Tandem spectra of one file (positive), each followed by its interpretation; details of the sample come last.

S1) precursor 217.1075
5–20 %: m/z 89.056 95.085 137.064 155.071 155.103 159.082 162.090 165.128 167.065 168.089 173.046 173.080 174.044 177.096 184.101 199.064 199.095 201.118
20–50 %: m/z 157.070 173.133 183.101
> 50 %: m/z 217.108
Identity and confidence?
The ion is C10H17O5+. This scan alone may not settle the call. Some main peaks are unassigned, so the spectrum may be mixed. RT = 171 s

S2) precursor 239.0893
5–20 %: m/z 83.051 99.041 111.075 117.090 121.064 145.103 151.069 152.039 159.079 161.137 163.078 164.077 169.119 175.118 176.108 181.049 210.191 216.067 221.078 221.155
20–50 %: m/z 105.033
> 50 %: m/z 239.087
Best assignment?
The ion is C10H16NaO5+. This ion alone may not settle the call. Some main peaks are unassigned, so the spectrum may be mixed. RT = 172 s

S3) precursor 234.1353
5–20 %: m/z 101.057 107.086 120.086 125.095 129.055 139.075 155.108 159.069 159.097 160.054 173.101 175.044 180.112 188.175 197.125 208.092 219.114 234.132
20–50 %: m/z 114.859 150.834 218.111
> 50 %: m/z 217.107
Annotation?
The ion is C10H20NO5+. This scan alone may not settle the call. RT = 172 s

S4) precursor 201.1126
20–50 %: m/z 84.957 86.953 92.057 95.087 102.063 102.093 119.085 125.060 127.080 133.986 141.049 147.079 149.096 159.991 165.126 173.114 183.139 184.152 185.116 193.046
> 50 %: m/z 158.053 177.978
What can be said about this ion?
Ion formula probably C10H17O4+. This ion alone may not settle the call. Some main peaks are unassigned, so the spectrum may be mixed. RT = 173 s

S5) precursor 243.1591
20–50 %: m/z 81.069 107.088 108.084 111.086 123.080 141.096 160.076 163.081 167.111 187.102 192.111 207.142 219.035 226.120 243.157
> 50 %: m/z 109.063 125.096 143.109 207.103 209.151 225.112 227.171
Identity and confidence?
The ion is C13H23O4+. This scan alone may not settle the call. Some main peaks are unassigned, so the spectrum may be mixed. RT = 173 s

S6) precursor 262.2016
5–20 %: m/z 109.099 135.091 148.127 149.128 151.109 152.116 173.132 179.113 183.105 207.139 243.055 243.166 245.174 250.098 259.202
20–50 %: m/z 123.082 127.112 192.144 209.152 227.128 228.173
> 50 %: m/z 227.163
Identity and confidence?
Ion formula probably C13H28NO4+. Some main peaks are unassigned, so the spectrum may be mixed. RT = 173 s

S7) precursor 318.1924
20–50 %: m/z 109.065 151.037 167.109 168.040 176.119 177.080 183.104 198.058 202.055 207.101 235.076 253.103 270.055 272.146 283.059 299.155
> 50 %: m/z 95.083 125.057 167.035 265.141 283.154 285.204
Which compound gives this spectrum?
Ion formula probably C15H28NO6+. This spectrum alone may not be enough to confirm it. Some main peaks are unassigned, so the spectrum may be mixed. RT = 175 s

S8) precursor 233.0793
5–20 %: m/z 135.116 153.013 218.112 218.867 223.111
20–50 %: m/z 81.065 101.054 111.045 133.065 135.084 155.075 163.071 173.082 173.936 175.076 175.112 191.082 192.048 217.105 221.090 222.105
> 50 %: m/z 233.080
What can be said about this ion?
Ion formula probably C11H14NaO4+. This scan alone may not settle the call. Some main peaks are unassigned, so the spectrum may be mixed. RT = 175 s

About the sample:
Source given for the study: Homo sapiens
MS platform: maXis
Preparation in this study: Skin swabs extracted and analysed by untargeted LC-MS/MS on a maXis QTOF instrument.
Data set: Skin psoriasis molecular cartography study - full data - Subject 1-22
Keywords: Skin, Psoriasis
